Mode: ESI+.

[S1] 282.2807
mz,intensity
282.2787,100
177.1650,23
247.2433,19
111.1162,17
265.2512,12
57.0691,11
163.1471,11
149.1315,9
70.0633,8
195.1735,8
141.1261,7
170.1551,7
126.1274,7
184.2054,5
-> Neutral losses: NH3 to 265.2512. Ion C18H36NO+, likely [M+H]+ of C18H35NO; structure open. Retention 9.0 min.

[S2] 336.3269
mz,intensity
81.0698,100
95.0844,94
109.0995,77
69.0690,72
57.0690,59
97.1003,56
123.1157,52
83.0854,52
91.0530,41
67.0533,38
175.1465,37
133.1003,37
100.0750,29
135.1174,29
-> The ion is C22H42NO+. Retention 9.4 min.

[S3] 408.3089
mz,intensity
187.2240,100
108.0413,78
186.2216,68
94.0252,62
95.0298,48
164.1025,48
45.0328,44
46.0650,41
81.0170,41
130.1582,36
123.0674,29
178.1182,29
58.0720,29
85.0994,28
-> Low-mass fragments fit 130.1582 C8H20N+, 46.0650 C2H8N+, 45.0328 C2H5O+. No confident formula. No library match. Retention 9.2 min.

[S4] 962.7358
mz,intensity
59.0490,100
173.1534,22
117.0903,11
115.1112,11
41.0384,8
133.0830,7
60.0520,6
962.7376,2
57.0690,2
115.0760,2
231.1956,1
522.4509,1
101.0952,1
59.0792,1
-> Low-mass fragments fit 173.1534 C10H21O2+, 115.1112 C7H15O+, 59.0490 C3H7O+, 41.0384 C3H5+. No confident formula. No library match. Retention 9.0 min.

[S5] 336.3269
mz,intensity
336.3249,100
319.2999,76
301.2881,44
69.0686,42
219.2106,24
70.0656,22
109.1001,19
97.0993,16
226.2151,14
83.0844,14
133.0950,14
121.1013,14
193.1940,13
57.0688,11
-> Neutral losses: H2O + NH3 to 301.2881. Tentatively the lipid FA 22:2 amide (C22H41NO, [M+H]+). Retention 9.4 min.

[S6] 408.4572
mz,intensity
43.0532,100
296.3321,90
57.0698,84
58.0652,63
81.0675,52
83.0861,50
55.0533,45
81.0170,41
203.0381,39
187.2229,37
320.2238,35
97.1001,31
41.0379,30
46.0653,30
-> The ion is C28H58N+. A better scan would help confirm this. Retention 9.1 min.

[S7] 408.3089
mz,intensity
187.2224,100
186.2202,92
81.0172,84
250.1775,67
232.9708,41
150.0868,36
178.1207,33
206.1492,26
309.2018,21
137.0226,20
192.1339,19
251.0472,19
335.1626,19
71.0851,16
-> Low-mass fragments fit 71.0851 C5H11+. No confident formula. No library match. Retention 9.2 min.

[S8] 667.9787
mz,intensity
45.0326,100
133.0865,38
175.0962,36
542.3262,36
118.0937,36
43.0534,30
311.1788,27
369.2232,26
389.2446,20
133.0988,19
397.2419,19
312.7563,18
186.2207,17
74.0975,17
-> Low-mass fragments fit 45.0326 C2H5O+, 43.0534 C3H7+. No confident formula. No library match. Retention 9.0 min.

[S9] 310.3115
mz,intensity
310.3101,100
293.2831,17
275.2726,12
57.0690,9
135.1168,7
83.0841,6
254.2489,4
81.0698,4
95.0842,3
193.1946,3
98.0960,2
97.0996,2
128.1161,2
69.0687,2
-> Neutral losses: NH3 to 293.2831, H2O + NH3 to 275.2726. Tentatively the lipid FA 20:1 amide (C20H39NO, [M+H]+). Retention 9.4 min.

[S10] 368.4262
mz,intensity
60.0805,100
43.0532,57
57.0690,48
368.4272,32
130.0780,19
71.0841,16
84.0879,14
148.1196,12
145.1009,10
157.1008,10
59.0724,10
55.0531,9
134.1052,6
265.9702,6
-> Tentatively docosyl(trimethyl)azanium, CCCCCCCCCCCCCCCCCCCCCC[N+](C)(C)C or a related isomer (C25H54N, [M]+). Likely class: Organonitrogen compounds. A better scan would help confirm this. Retention 9.3 min.
Possible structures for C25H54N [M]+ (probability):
  0.63 docosyl(trimethyl)azanium, CCCCCCCCCCCCCCCCCCCCCC[N+](C)(C)C
  0.37 something else

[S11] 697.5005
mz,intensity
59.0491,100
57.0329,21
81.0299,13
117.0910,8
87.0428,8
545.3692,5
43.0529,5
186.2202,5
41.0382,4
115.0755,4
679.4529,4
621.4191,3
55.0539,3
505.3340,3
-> Low-mass fragments fit 117.0910 C6H13O2+, 59.0491 C3H7O+, 57.0329 C3H5O+. No confident formula. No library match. Retention 9.0 min.

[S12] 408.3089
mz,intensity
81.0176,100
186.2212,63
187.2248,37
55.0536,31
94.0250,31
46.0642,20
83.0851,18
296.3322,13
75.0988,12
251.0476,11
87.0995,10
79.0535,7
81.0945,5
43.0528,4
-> Low-mass fragments fit 83.0851 C6H11+, 79.0535 C6H7+, 55.0536 C4H7+, 46.0642 C2H8N+. No confident formula. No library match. Retention 9.1 min.

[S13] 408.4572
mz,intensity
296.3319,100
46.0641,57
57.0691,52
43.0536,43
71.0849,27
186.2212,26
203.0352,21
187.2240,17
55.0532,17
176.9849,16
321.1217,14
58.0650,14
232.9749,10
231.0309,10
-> Low-mass fragments fit 71.0849 C5H11+, 58.0650 C3H8N+, 57.0691 C4H9+, 43.0536 C3H7+. No confident formula. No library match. Retention 9.0 min.

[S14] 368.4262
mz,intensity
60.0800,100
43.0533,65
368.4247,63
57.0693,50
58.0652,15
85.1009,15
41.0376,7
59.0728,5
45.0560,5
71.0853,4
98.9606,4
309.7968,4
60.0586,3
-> Likely docosyl(trimethyl)azanium, CCCCCCCCCCCCCCCCCCCCCC[N+](C)(C)C or a close isomer (C25H54N, [M]+). Retention 9.2 min.
Possible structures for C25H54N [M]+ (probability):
  0.78 docosyl(trimethyl)azanium, CCCCCCCCCCCCCCCCCCCCCC[N+](C)(C)C
  0.22 something else

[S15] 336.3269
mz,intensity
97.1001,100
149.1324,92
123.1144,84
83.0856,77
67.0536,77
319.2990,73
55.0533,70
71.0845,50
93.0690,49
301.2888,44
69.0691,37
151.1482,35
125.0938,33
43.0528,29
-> Neutral losses: NH3 to 319.2990. Peaks explained: 319.2990 C22H39O+, 149.1324 C11H17+, 97.1001 C7H13+, 83.0856 C6H11+, 67.0536 C5H7+, 55.0533 C4H7+. Ion C22H42NO+, likely [M+H]+ of C22H41NO; structure open. Retention 9.4 min.

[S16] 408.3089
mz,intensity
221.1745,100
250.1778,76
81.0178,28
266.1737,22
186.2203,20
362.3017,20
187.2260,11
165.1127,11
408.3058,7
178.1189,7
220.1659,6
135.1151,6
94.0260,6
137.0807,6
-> Neutral losses: CH2O2 to 362.3017. No confident formula. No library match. Retention 9.1 min.

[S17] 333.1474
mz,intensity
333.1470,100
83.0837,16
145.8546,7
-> The ion is C20H22NaO3+. This ion alone may not settle the call. Retention 9.1 min.

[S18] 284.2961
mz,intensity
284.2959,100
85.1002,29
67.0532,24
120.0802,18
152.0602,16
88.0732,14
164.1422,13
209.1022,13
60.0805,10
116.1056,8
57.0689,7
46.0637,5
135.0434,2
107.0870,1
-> Tentative formulas, best first: C18H38NO+ 0.62. The first would be C18H37NO as [M+H]+. Assuming C18H38NO+: main product ions: 116.1056 C6H14NO+, 85.1002 C6H13+, 67.0532 C5H7+, 60.0805 C3H10N+, 57.0689 C4H9+. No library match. Retention 9.2 min.

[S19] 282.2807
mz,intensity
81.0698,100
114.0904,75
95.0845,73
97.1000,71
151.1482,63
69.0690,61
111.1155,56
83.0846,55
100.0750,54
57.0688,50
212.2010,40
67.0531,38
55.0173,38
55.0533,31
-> Main product ions: 114.0904 C6H12NO+, 81.0698 C6H9+. Tentatively the lipid FA 18:1 amide (C18H35NO, [M+H]+). Retention 9.0 min.

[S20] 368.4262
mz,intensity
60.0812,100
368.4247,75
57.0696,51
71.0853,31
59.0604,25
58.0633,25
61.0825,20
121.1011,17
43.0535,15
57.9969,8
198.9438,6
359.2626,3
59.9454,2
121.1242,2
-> Tentatively docosyl(trimethyl)azanium, CCCCCCCCCCCCCCCCCCCCCC[N+](C)(C)C or a related isomer (C25H54N, [M]+). Likely class: Organonitrogen compounds. Retention 9.4 min.
Possible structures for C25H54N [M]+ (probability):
  0.65 docosyl(trimethyl)azanium, CCCCCCCCCCCCCCCCCCCCCC[N+](C)(C)C
  0.35 something else

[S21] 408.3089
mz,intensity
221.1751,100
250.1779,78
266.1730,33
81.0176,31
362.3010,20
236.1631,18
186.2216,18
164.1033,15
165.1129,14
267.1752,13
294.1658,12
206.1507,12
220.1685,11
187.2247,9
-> Neutral losses: CH2O2 to 362.3010. Low-mass fragments fit 165.1129 C8H13N4+. No confident formula. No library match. Retention 9.2 min.

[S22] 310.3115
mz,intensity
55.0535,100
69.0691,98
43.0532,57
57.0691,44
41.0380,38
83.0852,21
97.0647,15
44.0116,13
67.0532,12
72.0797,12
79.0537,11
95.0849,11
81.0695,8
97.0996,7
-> Tentatively the lipid FA 20:1 amide (C20H39NO, [M+H]+). Retention 9.2 min.

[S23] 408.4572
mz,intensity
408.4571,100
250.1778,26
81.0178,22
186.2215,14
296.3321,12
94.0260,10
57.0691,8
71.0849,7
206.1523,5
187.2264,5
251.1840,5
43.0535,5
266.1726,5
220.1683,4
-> The ion is C28H58N+. A better scan would help confirm this. Retention 9.1 min.

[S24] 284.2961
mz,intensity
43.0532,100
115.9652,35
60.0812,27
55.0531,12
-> Ion C18H38NO+, likely [M+H]+ of C18H37NO; structure open. Retention 9.3 min.

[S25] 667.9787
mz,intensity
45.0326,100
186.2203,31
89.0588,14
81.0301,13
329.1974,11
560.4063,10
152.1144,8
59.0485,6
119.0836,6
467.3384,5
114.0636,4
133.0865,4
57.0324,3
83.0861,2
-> Low-mass fragments fit 89.0588 C4H9O2+, 59.0485 C3H7O+, 45.0326 C2H5O+. No confident formula. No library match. Retention 9.0 min.

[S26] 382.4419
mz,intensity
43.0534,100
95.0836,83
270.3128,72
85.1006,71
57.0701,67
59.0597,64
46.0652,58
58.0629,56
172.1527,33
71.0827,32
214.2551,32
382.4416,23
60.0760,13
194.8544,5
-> Best ion formula, uncertain: C26H56N+. Retention 9.0 min.

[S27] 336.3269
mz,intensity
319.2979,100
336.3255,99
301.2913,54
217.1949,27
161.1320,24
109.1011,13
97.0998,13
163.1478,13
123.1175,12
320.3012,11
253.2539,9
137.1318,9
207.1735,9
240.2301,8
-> Neutral losses: NH3 to 319.2979. Fragment formulas: 319.2979 C22H39O+, 161.1320 C12H17+. Best ion formula, uncertain: C22H42NO+. Retention 9.5 min.

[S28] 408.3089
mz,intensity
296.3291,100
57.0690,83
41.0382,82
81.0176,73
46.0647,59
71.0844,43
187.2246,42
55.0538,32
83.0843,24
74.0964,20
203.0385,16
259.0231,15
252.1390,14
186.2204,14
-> Low-mass fragments fit 74.0964 C4H12N+, 57.0690 C4H9+, 55.0538 C4H7+, 46.0647 C2H8N+, 41.0382 C3H5+. No confident formula. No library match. Retention 9.1 min.

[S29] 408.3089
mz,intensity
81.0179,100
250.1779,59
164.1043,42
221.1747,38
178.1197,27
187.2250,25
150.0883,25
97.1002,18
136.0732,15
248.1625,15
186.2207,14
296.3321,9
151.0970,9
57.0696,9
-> Low-mass fragments fit 97.1002 C7H13+, 57.0696 C4H9+. No confident formula. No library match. Retention 9.1 min.

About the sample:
MS platform: 6545 Q-TOF LC/MS
This injection: run type: blank
Dataset: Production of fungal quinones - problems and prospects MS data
